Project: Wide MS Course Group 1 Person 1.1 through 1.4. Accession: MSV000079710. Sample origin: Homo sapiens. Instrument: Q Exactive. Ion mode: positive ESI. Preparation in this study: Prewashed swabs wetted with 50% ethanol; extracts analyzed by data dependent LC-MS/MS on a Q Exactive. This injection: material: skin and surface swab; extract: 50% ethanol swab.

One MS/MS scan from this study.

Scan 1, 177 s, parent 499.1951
very strong | 499.193 [precursor]
medium | 151.039 [C8H7O3+] 181.049 [C9H9O4+]
weak | 123.044 [C7H7O2+] 137.060 [C8H9O2+] 139.039 [C7H7O3+] 152.044 161.060 [C10H9O2+] 182.053 193.089
ID: Ion formula probably C25H32NaO9+. Another ion of the same compound would help confirm this.
